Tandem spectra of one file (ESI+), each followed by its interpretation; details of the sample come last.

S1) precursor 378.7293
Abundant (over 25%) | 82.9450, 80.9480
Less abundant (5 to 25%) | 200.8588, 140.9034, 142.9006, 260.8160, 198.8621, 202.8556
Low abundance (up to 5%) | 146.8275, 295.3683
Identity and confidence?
Likely inorganic or metal-containing ion. Estimated probability 0.80. Observed at 0.3 min.

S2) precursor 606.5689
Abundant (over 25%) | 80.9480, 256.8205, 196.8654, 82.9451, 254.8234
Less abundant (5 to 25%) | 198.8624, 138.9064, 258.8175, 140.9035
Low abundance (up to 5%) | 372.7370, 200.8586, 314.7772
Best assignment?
Likely inorganic or metal-containing ion. Estimated probability 0.80. Observed at 0.4 min.

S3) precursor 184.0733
Abundant (over 25%) | 104.1070 [C5H14NO+ choline], 184.0739 [C5H15NO4P+ (precursor)], 86.0965 [C5H12N+ loss of H3PO4], 124.9998 [C2H6O4P+ loss of C3H9N], 140.0930
Less abundant (5 to 25%) | 60.0812 [C3H10N+ protonated trimethylamine], 96.0557
What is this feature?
[M]+ of C5H15NO4P: Phosphocholine, C[N+](C)(C)CCOP(=O)([O-])O. A better scan would help confirm this. Estimated probability 0.90. Observed at 0.4 min.
Ranked candidates for C5H14NO4P [M]+: Phosphocholine, C[N+](C)(C)CCOP(=O)([O-])O 0.90 | something else 0.10

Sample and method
Source given for the study: environmental samples
Acquired on: Q Exactive
Method: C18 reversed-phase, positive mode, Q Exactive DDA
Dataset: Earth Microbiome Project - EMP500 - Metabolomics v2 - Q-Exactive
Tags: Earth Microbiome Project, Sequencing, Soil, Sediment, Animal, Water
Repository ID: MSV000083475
